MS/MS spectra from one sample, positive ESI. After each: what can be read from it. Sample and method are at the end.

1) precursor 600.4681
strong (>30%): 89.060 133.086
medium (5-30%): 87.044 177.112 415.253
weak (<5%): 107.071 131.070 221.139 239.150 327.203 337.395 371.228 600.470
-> [M+NH4]+ of C30H62O10; probably Polidocanol, CCCCCCCCCCCCOCCOCCOCCOCCOCCOCCOCCOCCOCCO or a near isomer. Likely class: Organooxygen compounds. (p = 0.86). It comes off at 6.3 min.
Ranked candidates for C30H62O10 [M+NH4]+: 86% Polidocanol, CCCCCCCCCCCCOCCOCCOCCOCCOCCOCCOCCOCCOCCO; 14% other
Assigned peaks: m/z 87.044 C4H7O2+; m/z 89.060 C4H9O2+; m/z 133.086 C6H13O3+; m/z 177.112 C8H17O4+; m/z 415.253 C18H39O10+; m/z 600.470 C30H66NO10+ (precursor)

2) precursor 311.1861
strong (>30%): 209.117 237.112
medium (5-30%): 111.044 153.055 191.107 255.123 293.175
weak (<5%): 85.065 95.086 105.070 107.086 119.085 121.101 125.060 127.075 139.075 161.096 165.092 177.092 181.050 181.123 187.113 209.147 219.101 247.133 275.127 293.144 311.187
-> Likely formula C17H26O5 ([M+H]+, ion C17H27O5+). (p = 0.83). It comes off at 5.5 min.
Assigned peaks: m/z 111.044 C6H7O2+; m/z 153.055 C8H9O3+; m/z 191.107 C12H15O2+; m/z 209.117 C12H17O3+; m/z 237.112 C13H17O4+ loss of C4H10O; m/z 255.123 C13H19O5+ loss of C4H8; m/z 293.175 C17H25O4+ loss of H2O; m/z 311.187 C17H27O5+ (precursor)

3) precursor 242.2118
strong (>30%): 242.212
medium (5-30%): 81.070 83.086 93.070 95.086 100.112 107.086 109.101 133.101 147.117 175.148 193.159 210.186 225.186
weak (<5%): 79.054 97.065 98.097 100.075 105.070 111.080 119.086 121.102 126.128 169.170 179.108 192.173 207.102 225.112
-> Tentatively methyl (Z)-13-aminotridec-8-enoate, COC(=O)CCCCCCC=CCCCCN or a related isomer (C14H27NO2, [M+H]+). (p = 0.54). It comes off at 5.6 min.
Ranked candidates for C14H27NO2 [M+H]+: 54% methyl (Z)-13-aminotridec-8-enoate, COC(=O)CCCCCCC=CCCCCN; 46% other
Assigned peaks: m/z 79.054 C6H7+; m/z 81.070 C6H9+; m/z 83.086 C6H11+; m/z 93.070 C7H9+; m/z 95.086 C7H11+; m/z 97.065 C6H9O+; m/z 98.097 C6H12N+; m/z 100.075 C5H10NO+; m/z 100.112 C6H14N+; m/z 105.070 C8H9+; m/z 107.086 C8H11+; m/z 109.101 C8H13+; m/z 111.080 C7H11O+; m/z 119.086 C9H11+; m/z 121.102 C9H13+; m/z 126.128 C8H16N+; m/z 133.101 C10H13+; m/z 147.117 C11H15+ loss of C3H13NO2; m/z 175.148 C13H19+ loss of CH9NO2; m/z 192.173 C13H22N+ loss of CH6O2; m/z 193.159 C13H21O+ loss of CH7NO; m/z 210.186 C13H24NO+ loss of CH4O; m/z 225.186 C14H25O2+ loss of NH3; m/z 242.212 C14H28NO2+ (precursor)

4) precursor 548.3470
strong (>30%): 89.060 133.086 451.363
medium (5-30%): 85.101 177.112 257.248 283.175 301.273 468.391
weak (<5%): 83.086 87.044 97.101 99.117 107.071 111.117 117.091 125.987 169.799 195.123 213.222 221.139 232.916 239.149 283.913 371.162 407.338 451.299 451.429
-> Tentatively CCCCCCCCCCCCOCCOCCOCCOCCOCCOCCOS(=O)(=O)O or a related isomer (C24H50O10S, [M+NH4]+). Likely class: Organic sulfuric acids and derivatives. (p = 0.70). It comes off at 5.5 min.
Ranked candidates for C24H50O10S [M+NH4]+: 70% CCCCCCCCCCCCOCCOCCOCCOCCOCCOCCOS(=O)(=O)O; 30% other
Assigned peaks: m/z 85.101 C6H13+; m/z 89.060 C4H9O2+; m/z 133.086 C6H13O3+; m/z 177.112 C8H17O4+; m/z 257.248 C16H33O2+; m/z 301.273 C18H37O3+; m/z 451.363 C24H51O7+ loss of H3NO3S

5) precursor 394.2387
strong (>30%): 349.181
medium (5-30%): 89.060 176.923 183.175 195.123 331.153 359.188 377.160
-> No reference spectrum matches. No confident formula. Mass differences fit C2H7N to 349.181. By mass alone: 89.060 C4H9O2+. It comes off at 5.6 min.

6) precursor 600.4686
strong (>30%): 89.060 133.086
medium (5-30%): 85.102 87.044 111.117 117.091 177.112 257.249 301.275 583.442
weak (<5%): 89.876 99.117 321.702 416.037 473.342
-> Ion formula C30H66NO10+; adduct and structure open. Likely class: Organooxygen compounds. This scan alone may not settle the call. (p = 0.98). It comes off at 5.7 min.
Assigned peaks: m/z 85.102 C6H13+; m/z 87.044 C4H7O2+; m/z 89.060 C4H9O2+; m/z 99.117 C7H15+; m/z 111.117 C8H15+; m/z 117.091 C6H13O2+; m/z 133.086 C6H13O3+; m/z 177.112 C8H17O4+; m/z 257.249 C16H33O2+; m/z 301.275 C18H37O3+; m/z 583.442 C30H63O10+ loss of NH3

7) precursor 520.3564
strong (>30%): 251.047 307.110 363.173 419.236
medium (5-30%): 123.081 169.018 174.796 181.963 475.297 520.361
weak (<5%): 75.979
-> [M+NH4]+ of C30H47O4P; best candidate, uncertain: bis(2,4-ditert-butylphenyl) ethyl phosphate, CCOP(=O)(Oc1ccc(C(C)(C)C)cc1C(C)(C)C)Oc1ccc(C(C)(C)C)cc1C(C)(C)C. (p = 0.64). It comes off at 5.9 min.
Ranked candidates for C30H47O4P [M+NH4]+: 64% bis(2,4-ditert-butylphenyl) ethyl phosphate, CCOP(=O)(Oc1ccc(C(C)(C)C)cc1C(C)(C)C)Oc1ccc(C(C)(C)C)cc1C(C)(C)C; 36% other
Assigned peaks: m/z 123.081 C8H11O+; m/z 251.047 C12H12O4P+; m/z 307.110 C16H20O4P+; m/z 363.173 C20H28O4P+; m/z 419.236 C24H36O4P+; m/z 475.297 C28H44O4P+ loss of C2H7N; m/z 520.361 C30H51NO4P+ (precursor)

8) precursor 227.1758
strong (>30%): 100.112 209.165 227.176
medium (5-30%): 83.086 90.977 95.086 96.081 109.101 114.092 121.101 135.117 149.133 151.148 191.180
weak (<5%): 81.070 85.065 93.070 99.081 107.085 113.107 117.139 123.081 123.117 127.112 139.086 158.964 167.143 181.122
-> Likely formula C12H22N2O2 ([M+H]+, ion C12H23N2O2+). This scan alone may not settle the call. (p = 0.81). It comes off at 5.7 min.
Ranked candidates for C12H22N2O2 [M+H]+: 18% 1,8-diazacyclotetradecane-2,7-dione, O=C1CCCCC(=O)NCCCCCCN1; 82% other
Assigned peaks: m/z 83.086 C6H11+; m/z 95.086 C7H11+; m/z 96.081 C6H10N+; m/z 100.112 C6H14N+; m/z 107.085 C8H11+; m/z 109.101 C8H13+; m/z 114.092 C6H12NO+; m/z 121.101 C9H13+; m/z 123.117 C9H15+; m/z 135.117 C10H15+ loss of C2H8N2O2; m/z 149.133 C11H17+ loss of CH6N2O2; m/z 151.148 C11H19+ loss of CH4N2O2; m/z 209.165 C12H21N2O+ loss of H2O; m/z 227.176 C12H23N2O2+ (precursor)

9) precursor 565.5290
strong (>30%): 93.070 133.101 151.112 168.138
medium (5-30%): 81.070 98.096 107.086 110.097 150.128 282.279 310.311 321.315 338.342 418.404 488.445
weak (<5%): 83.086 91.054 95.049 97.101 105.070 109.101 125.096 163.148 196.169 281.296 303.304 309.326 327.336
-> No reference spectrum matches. Candidate ion formulas, none certain: C35H69N2O3+, score 0.30. By mass alone: 150.128 C10H16N+, 133.101 C10H13+, 110.097 C7H12N+, 107.086 C8H11+, 98.096 C6H12N+, 93.070 C7H9+, 81.070 C6H9+. It comes off at 6.3 min.

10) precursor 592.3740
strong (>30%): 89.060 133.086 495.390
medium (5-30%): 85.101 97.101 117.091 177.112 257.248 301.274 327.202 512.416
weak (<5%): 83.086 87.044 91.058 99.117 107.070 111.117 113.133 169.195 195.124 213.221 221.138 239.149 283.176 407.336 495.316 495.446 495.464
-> Tentatively CCCCCCCCCCCCOCCOCCOCCOCCOCCOCCOCCOS(=O)(=O)O or a related isomer (C26H54O11S, [M+NH4]+). Likely class: Organic sulfuric acids and derivatives. (p = 0.57). It comes off at 5.6 min.
Ranked candidates for C26H54O11S [M+NH4]+: 57% CCCCCCCCCCCCOCCOCCOCCOCCOCCOCCOCCOS(=O)(=O)O; 43% other
Assigned peaks: m/z 85.101 C6H13+; m/z 87.044 C4H7O2+; m/z 89.060 C4H9O2+; m/z 97.101 C7H13+; m/z 117.091 C6H13O2+; m/z 133.086 C6H13O3+; m/z 177.112 C8H17O4+; m/z 257.248 C16H33O2+; m/z 301.274 C18H37O3+; m/z 327.202 C14H31O8+; m/z 495.390 C26H55O8+ loss of H3NO3S

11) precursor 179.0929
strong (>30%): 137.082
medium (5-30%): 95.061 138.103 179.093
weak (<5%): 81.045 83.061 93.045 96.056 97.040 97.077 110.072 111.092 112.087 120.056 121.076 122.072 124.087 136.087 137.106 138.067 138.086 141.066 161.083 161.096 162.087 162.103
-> Likely formula C8H10N4O ([M+H]+, ion C8H11N4O+). (p = 0.79). It comes off at 6.1 min.
Ranked candidates for C8H10N4O [M+H]+: 11% CC(=O)Nc1c(C#N)c(C)nn1C (in silico); 89% other
Assigned peaks: m/z 95.061 C5H7N2+ loss of C3H4N2O; m/z 120.056 C6H6N3+ loss of C2H5NO; m/z 136.087 C7H10N3+ loss of HNCO; m/z 137.082 C6H9N4+ loss of C2H2O; m/z 161.083 C8H9N4+ loss of H2O; m/z 179.093 C8H11N4O+ (precursor)

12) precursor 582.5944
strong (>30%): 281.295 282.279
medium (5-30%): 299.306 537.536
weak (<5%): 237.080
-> Tentatively N-[2-(hexadecanoylamino)ethyl]octadecanamide, CCCCCCCCCCCCCCCCCC(=O)NCCNC(=O)CCCCCCCCCCCCCCC or a related isomer (C36H72N2O2, [M+NH4]+). (p = 0.65). It comes off at 6.1 min.
Ranked candidates for C36H72N2O2 [M+NH4]+: 65% N-[2-(hexadecanoylamino)ethyl]octadecanamide, CCCCCCCCCCCCCCCCCC(=O)NCCNC(=O)CCCCCCCCCCCCCCC; 35% other
Assigned peaks: m/z 281.295 C18H37N2+; m/z 282.279 C18H36NO+; m/z 299.306 C18H39N2O+; m/z 537.536 C34H69N2O2+ loss of C2H7N

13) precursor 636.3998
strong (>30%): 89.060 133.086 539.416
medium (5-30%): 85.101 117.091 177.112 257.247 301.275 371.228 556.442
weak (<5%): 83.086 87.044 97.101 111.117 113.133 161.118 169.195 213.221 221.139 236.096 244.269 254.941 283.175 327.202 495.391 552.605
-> [M+NH4]+ of C28H58O12S; probably CCCCCCCCCCCCOCCOCCOCCOCCOCCOCCOCCOCCOS(=O)(=O)O or a near isomer. Likely class: Organic sulfuric acids and derivatives. (p = 0.72). It comes off at 5.6 min.
Ranked candidates for C28H58O12S [M+NH4]+: 72% CCCCCCCCCCCCOCCOCCOCCOCCOCCOCCOCCOCCOS(=O)(=O)O; 28% other
Assigned peaks: m/z 85.101 C6H13+; m/z 87.044 C4H7O2+; m/z 89.060 C4H9O2+; m/z 97.101 C7H13+; m/z 117.091 C6H13O2+; m/z 133.086 C6H13O3+; m/z 177.112 C8H17O4+; m/z 257.247 C16H33O2+; m/z 301.275 C18H37O3+; m/z 371.228 C16H35O9+; m/z 539.416 C28H59O9+ loss of H3NO3S

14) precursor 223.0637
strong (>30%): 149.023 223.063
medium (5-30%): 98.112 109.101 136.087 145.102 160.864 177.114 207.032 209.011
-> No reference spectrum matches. No confident formula. It comes off at 6.2 min.

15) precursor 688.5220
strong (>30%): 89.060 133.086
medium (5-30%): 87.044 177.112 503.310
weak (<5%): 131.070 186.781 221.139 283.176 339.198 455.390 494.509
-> Likely formula C34H70O12 ([M+NH4]+, ion C34H74NO12+). Likely class: Organooxygen compounds. (p = 0.89). It comes off at 6.2 min.
Ranked candidates for C34H70O12 [M+NH4]+: 36% CCCCCCCCCCCCOCCOCCOCCOCCOCCOCCOCCOCCOCCOCCOCCO; 4% CCCCCCCCCCC(C)OCCOCCOCCOCCOCCOCCOCCOCCOCCOCCOCCO (in silico); 60% other
Assigned peaks: m/z 87.044 C4H7O2+; m/z 89.060 C4H9O2+; m/z 133.086 C6H13O3+; m/z 177.112 C8H17O4+; m/z 503.310 C22H47O12+

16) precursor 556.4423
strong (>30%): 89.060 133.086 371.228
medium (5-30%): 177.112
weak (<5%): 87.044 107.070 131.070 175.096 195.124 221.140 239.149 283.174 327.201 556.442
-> [M+NH4]+ of C28H58O9; probably Octaethylene glycol monododecyl ether, CCCCCCCCCCCCOCCOCCOCCOCCOCCOCCOCCOCCO or a near isomer. Likely class: Organooxygen compounds. (p = 0.75). It comes off at 6.3 min.
Ranked candidates for C28H58O9 [M+NH4]+: 75% Octaethylene glycol monododecyl ether, CCCCCCCCCCCCOCCOCCOCCOCCOCCOCCOCCOCCO; 25% other
Assigned peaks: m/z 87.044 C4H7O2+; m/z 89.060 C4H9O2+; m/z 133.086 C6H13O3+; m/z 177.112 C8H17O4+; m/z 371.228 C16H35O9+; m/z 556.442 C28H62NO9+ (precursor)

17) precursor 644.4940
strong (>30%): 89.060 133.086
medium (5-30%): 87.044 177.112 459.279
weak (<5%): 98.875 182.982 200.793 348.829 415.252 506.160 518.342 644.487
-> Likely formula C32H66O11 ([M+NH4]+, ion C32H70NO11+). Likely class: Organooxygen compounds. (p = 0.89). It comes off at 6.3 min.
Ranked candidates for C32H66O11 [M+NH4]+: 37% CCCCCCCCCCCCOCCOCCOCCOCCOCCOCCOCCOCCOCCOCCO; 6% CC(C)CC(C)CC(CC(C)C)OCCOCCOCCOCCOCCOCCOCCOCCOCCOCCO; 4% CCCCCCCCCCC(C)OCCOCCOCCOCCOCCOCCOCCOCCOCCOCCO (in silico); 53% other
Assigned peaks: m/z 87.044 C4H7O2+; m/z 89.060 C4H9O2+; m/z 133.086 C6H13O3+; m/z 177.112 C8H17O4+; m/z 459.279 C20H43O11+; m/z 644.487 C32H70NO11+ (precursor)

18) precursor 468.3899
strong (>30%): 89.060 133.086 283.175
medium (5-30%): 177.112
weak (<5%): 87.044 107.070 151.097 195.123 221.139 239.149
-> Likely formula C24H50O7 ([M+NH4]+, ion C24H54NO7+). Likely class: Organooxygen compounds. (p = 0.77). It comes off at 6.3 min.
Ranked candidates for C24H50O7 [M+NH4]+: 14% Hexaethylene glycol monododecyl ether, CCCCCCCCCCCCOCCOCCOCCOCCOCCOCCO; 10% CCCCCCCCCCC(C)OCCOCCOCCOCCOCCOCCO (in silico); 5% CC(C)CC(C)CC(CC(C)C)OCCOCCOCCOCCOCCOCCO; 71% other
Assigned peaks: m/z 195.123 C8H19O5+; m/z 239.149 C10H23O6+; m/z 283.175 C12H27O7+

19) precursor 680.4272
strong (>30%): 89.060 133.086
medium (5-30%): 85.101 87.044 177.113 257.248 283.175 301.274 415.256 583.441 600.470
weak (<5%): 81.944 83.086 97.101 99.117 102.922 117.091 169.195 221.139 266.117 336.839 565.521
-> Tentatively CCCCCCCCCCCCOCCOCCOCCOCCOCCOCCOCCOCCOCCOS(=O)(=O)O or a related isomer (C30H62O13S, [M+NH4]+). Likely class: Organic sulfuric acids and derivatives. (p = 0.58). It comes off at 5.6 min.
Ranked candidates for C30H62O13S [M+NH4]+: 58% CCCCCCCCCCCCOCCOCCOCCOCCOCCOCCOCCOCCOCCOS(=O)(=O)O; 42% other
Assigned peaks: m/z 85.101 C6H13+; m/z 87.044 C4H7O2+; m/z 89.060 C4H9O2+; m/z 117.091 C6H13O2+; m/z 133.086 C6H13O3+; m/z 177.113 C8H17O4+; m/z 221.139 C10H21O5+; m/z 257.248 C16H33O2+; m/z 301.274 C18H37O3+; m/z 415.256 C18H39O10+; m/z 583.441 C30H63O10+ loss of H3NO3S

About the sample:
MS platform: Q Exactive
Study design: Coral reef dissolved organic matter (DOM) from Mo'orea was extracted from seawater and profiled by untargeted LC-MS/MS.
Method: Q Exactive LC-MS/MS, PPL extract
Run type: blank
Title: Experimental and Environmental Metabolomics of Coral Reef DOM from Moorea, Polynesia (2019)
